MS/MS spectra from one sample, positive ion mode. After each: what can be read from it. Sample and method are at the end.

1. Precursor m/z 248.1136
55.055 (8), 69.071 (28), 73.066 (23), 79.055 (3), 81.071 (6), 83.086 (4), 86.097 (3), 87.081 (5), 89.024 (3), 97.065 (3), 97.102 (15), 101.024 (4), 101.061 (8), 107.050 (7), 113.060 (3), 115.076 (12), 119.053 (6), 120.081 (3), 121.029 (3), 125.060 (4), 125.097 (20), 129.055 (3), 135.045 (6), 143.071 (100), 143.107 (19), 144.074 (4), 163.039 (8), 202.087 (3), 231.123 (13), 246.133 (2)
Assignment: By mass alone: 143.107 C8H15O2+, 115.076 C6H11O2+, 101.061 C5H9O2+, 87.081 C5H11O+. Ranked ion formulas (unconfirmed): C10H18NO6+, score 0.22. It comes off at 365 s.

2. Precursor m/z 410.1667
55.055 (3), 69.071 (3), 71.050 (3), 73.066 (19, C4H9O+), 84.082 (2), 93.055 (2), 99.045 (3), 101.060 (17, C5H9O2+), 103.040 (4, C4H7O3+), 105.071 (2), 107.050 (3), 115.076 (61, C6H11O2+), 116.079 (4), 117.055 (12, C5H9O3+), 120.081 (3), 129.055 (3), 131.071 (2), 143.071 (100), 144.074 (7), 145.050 (12, C6H9O4+), 151.039 (2), 157.086 (2), 159.065 (5, C7H11O4+), 171.026 (11), 173.045 (3), 187.061 (15, C8H11O5+), 200.108 (4), 213.076 (2), 215.055 (3), 215.091 (3), 337.070 (10), 352.156 (3), 363.051 (3)
Assignment: Ion formula probably C16H28NO11+. Confidence 0.65. It comes off at 365 s.

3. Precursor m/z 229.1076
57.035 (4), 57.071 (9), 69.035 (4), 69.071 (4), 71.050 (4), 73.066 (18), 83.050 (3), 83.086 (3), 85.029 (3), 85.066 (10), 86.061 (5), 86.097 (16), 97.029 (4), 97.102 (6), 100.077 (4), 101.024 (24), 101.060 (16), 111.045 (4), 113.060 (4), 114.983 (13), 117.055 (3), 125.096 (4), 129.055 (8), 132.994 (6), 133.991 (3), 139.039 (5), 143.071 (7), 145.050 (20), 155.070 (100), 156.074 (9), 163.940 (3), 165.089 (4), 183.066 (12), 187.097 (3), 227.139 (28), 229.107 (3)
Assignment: Neutral losses: C2H6O to 183.066. By mass alone: 139.039 C7H7O3+, 129.055 C6H9O3+, 101.060 C5H9O2+, 101.024 C4H5O3+, 97.102 C7H13+, 86.097 C5H12N+, 86.061 C4H8NO+, 85.066 C5H9O+. Commonly read as 86.097 (leucine or isoleucine immonium), though other structures fit. It comes off at 365 s.

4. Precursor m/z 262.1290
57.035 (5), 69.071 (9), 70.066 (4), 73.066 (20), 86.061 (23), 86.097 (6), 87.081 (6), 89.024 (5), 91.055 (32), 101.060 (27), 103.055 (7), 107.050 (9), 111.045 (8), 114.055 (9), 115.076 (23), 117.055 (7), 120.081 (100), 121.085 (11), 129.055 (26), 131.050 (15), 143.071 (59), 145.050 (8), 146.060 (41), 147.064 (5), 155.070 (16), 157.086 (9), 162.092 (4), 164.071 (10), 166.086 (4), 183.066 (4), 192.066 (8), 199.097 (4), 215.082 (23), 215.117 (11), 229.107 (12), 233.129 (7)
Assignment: By mass alone: 129.055 C6H9O3+, 117.055 C5H9O3+, 115.076 C6H11O2+, 114.055 C5H8NO2+, 111.045 C6H7O2+, 101.060 C5H9O2+, 87.081 C5H11O+, 86.097 C5H12N+, 86.061 C4H8NO+. Ranked ion formulas (unconfirmed): C11H20NO6+, score 0.46. It comes off at 366 s.

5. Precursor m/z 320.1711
69.071 (6, C5H9+), 73.066 (13, C4H9O+), 101.060 (9, C5H9O2+), 111.045 (2), 115.076 (35, C6H11O2+), 117.055 (5, C5H9O3+), 120.081 (3), 129.055 (12, C6H9O3+ loss of C8H17NO4), 143.071 (100), 144.074 (5), 145.050 (5, C6H9O4+ loss of C8H17NO3), 145.086 (5, C7H13O3+ loss of C7H13NO4), 157.086 (8, C8H13O3+ loss of C6H13NO4), 171.066 (4), 171.102 (3), 173.060 (3), 187.061 (3)
Assignment: Likely formula C14H22O7 ([M+NH4]+, ion C14H26NO7+). This scan alone may not settle the call. Confidence 0.74. It comes off at 366 s.

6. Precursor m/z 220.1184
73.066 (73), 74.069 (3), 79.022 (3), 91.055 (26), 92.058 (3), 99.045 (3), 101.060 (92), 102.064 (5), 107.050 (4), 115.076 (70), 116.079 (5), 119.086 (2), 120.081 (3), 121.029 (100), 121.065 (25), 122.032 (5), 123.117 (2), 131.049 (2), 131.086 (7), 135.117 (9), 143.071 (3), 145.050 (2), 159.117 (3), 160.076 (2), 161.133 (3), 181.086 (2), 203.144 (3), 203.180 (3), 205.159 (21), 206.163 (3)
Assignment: By mass alone: 115.076 C6H11O2+, 101.060 C5H9O2+. It comes off at 366 s.

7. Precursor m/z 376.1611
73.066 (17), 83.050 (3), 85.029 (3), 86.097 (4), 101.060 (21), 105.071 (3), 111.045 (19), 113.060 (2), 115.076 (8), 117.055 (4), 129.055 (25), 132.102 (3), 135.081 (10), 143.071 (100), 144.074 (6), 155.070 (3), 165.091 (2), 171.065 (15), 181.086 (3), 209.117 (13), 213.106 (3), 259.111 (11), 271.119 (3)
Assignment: By mass alone: 135.081 C9H11O+, 129.055 C6H9O3+, 115.076 C6H11O2+, 111.045 C6H7O2+, 101.060 C5H9O2+. Ranked ion formulas (unconfirmed): C16H26NO9+, score 0.33. It comes off at 366 s.

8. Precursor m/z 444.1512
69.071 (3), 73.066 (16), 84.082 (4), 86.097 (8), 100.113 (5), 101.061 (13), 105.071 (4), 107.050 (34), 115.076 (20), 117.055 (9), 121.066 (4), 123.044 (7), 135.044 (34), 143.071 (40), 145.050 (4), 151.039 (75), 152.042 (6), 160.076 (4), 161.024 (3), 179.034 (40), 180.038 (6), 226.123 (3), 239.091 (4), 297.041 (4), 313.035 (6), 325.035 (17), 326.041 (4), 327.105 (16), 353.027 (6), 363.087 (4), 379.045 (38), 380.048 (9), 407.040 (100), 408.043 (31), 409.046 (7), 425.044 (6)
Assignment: By mass alone: 117.055 C5H9O3+, 115.076 C6H11O2+, 107.050 C7H7O+, 101.061 C5H9O2+, 86.097 C5H12N+. It comes off at 366 s.

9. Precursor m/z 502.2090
73.066 (34, C4H9O+), 84.045 (16, C4H6NO+), 84.082 (21, C5H10N+), 86.097 (18, C5H12N+), 101.060 (36, C5H9O2+), 107.050 (22, C7H7O+), 115.076 (73, C6H11O2+), 117.055 (17, C5H9O3+), 120.081 (16, C8H10N+), 121.065 (16, C8H9O+), 126.056 (23, C6H8NO2+), 143.071 (61), 151.039 (100, C8H7O3+), 182.082 (68, C9H12NO3+), 185.042 (15), 197.096 (62, C14H13O+), 209.096 (16, C15H13O+), 211.112 (62, C15H15O+), 225.091 (18, C15H13O2+), 237.128 (31, C17H17O+), 239.107 (39, C16H15O2+), 251.107 (15, C17H15O2+), 253.122 (29), 265.122 (15, C18H17O2+), 271.133 (29, C17H19O3+), 281.117 (25), 299.128 (40, C18H19O4+), 327.123 (18, C19H19O5+ loss of C7H13NO4), 336.160 (61, C21H22NO3+ loss of C5H10O6), 364.156 (32, C22H22NO4+ loss of C4H10O5), 378.171 (28, C23H24NO4+ loss of C3H8O5), 382.167 (23, C22H24NO5+ loss of C4H8O4), 388.155 (18, C24H22NO4+ loss of C2H10O5), 396.180 (33, C20H28O8+•), 406.165 (24, C24H24NO5+ loss of C2H8O4), 424.179 (25, C24H26NO6+ loss of C2H6O3)
Assignment: Ion formula probably C26H32NO9+. This scan alone may not settle the call. Confidence 0.63. It comes off at 367 s.

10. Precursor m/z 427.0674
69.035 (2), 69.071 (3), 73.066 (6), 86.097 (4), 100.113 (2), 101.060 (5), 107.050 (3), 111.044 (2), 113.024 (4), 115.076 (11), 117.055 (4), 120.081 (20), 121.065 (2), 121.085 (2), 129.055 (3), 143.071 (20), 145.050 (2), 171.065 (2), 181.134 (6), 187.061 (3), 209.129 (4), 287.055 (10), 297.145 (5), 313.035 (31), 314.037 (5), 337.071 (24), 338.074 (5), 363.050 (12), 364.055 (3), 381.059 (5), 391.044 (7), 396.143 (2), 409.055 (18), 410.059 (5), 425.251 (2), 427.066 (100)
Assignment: By mass alone: 129.055 C6H9O3+, 121.065 C8H9O+, 120.081 C8H10N+, 117.055 C5H9O3+, 115.076 C6H11O2+, 113.024 C5H5O3+, 107.050 C7H7O+, 101.060 C5H9O2+, 100.113 C6H14N+, 86.097 C5H12N+. Commonly read as 120.081 (phenylalanine immonium), though other structures fit. It comes off at 367 s.

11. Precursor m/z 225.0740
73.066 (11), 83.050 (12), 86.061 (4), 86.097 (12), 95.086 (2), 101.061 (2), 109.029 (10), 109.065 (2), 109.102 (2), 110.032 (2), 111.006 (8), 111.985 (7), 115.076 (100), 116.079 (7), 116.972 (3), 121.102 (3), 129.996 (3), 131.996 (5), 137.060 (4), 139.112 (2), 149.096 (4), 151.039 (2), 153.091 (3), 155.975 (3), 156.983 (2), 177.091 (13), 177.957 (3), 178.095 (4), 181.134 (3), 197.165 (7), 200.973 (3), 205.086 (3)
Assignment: By mass alone: 115.076 C6H11O2+, 83.050 C5H7O+. It comes off at 367 s.

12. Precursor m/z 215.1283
57.035 (7, C3H5O+ loss of C8H14O3), 61.030 (3), 67.055 (2), 69.071 (8, C5H9+ loss of C6H10O4), 71.050 (8, C4H7O+ loss of C7H12O3), 73.066 (31, C4H9O+ loss of C7H10O3), 81.071 (2), 83.050 (3), 83.086 (4), 85.029 (4), 86.097 (3), 87.045 (6, C4H7O2+ loss of C7H12O2), 97.102 (13, C7H13+ loss of C4H6O4), 99.045 (3), 101.024 (3), 101.060 (100, C5H9O2+ loss of C6H10O2), 102.064 (6), 103.040 (2), 111.045 (4), 115.039 (5, C5H7O3+ loss of C6H12O), 115.076 (81, C6H11O2+ loss of C5H8O2), 116.071 (4), 116.079 (6), 117.055 (6, C5H9O3+ loss of C6H10O), 125.097 (13, C8H13O+ loss of C3H6O3), 127.076 (4), 128.108 (5), 129.055 (4, C6H9O3+ loss of C5H10O), 131.034 (15, C5H7O4+ loss of C6H12), 143.071 (2), 143.107 (6, C8H15O2+ loss of C3H4O2), 145.050 (11, C6H9O4+ loss of C5H10), 146.118 (6), 173.045 (7), 173.081 (4, C8H13O4+ loss of C3H6), 199.096 (2)
Assignment: Ion formula probably C11H19O4+. Confidence 0.53. It comes off at 368 s.

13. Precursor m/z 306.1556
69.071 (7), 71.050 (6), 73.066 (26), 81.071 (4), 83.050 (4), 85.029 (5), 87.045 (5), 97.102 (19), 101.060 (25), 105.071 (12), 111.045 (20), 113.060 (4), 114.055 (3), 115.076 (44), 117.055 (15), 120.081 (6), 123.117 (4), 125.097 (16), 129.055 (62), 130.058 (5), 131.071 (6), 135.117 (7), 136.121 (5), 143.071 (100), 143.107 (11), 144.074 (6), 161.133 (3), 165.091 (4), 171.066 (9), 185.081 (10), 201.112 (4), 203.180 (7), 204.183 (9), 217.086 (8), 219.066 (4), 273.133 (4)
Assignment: By mass alone: 143.107 C8H15O2+, 131.071 C6H11O3+, 129.055 C6H9O3+, 125.097 C8H13O+, 117.055 C5H9O3+, 115.076 C6H11O2+, 111.045 C6H7O2+, 105.071 C8H9+, 101.060 C5H9O2+, 97.102 C7H13+, 87.045 C4H7O2+. Ranked ion formulas (unconfirmed): C13H24NO7+, score 0.08. It comes off at 368 s.

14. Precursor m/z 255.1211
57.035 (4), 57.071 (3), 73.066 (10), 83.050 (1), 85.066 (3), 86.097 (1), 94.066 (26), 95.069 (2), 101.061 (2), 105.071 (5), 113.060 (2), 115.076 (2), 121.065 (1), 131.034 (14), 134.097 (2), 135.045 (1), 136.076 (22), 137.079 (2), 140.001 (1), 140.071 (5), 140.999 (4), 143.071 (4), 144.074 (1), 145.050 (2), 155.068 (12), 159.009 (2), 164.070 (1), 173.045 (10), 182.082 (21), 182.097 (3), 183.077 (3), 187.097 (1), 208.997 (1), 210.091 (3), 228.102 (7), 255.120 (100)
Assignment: By mass alone: 136.076 C8H10NO+, 134.097 C9H12N+, 131.034 C5H7O4+, 115.076 C6H11O2+, 113.060 C6H9O2+, 105.071 C8H9+, 101.061 C5H9O2+, 94.066 C6H8N+, 86.097 C5H12N+, 85.066 C5H9O+, 83.050 C5H7O+. Commonly read as 136.076 (tyrosine immonium), though other structures fit. It comes off at 369 s.

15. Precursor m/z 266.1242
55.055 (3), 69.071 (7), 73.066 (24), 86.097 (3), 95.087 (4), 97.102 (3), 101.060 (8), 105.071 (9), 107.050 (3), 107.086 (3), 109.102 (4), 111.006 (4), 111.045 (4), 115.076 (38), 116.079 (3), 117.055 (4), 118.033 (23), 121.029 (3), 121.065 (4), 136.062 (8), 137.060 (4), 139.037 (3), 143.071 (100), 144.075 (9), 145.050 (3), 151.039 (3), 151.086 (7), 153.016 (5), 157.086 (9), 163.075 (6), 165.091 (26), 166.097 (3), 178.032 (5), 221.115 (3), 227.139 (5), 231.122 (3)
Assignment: By mass alone: 157.086 C8H13O3+, 136.062 C5H6N5+, 115.076 C6H11O2+, 101.060 C5H9O2+. Ranked ion formulas (unconfirmed): C11H16N5O3+, score 0.33. It comes off at 369 s.

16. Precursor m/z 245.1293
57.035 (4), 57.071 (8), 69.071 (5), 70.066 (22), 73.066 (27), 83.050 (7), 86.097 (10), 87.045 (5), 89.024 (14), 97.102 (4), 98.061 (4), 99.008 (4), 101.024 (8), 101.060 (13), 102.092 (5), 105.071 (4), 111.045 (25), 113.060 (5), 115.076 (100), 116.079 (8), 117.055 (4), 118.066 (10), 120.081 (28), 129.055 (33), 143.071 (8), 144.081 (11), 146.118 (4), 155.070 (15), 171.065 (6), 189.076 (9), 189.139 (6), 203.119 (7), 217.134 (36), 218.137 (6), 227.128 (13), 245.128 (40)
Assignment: By mass alone: 144.081 C10H10N+, 120.081 C8H10N+, 118.066 C8H8N+, 115.076 C6H11O2+, 111.045 C6H7O2+, 101.060 C5H9O2+, 86.097 C5H12N+, 83.050 C5H7O+. Commonly read as 120.081 (phenylalanine immonium), though other structures fit. It comes off at 369 s.

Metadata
Source: Fusarium fujikuroi
Acquired on: Q Exactive
Study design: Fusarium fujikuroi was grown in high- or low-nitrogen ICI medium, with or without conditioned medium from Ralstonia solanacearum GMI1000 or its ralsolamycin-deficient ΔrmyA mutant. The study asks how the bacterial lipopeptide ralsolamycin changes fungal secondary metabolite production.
Sample: treatment: conditioned medium of R. solanacearum GMI1000 (ralsolamycin producer); material: culture extract; medium: high-nitrogen ICI medium (60 mM NH4NO3)
Dataset: Fusarium
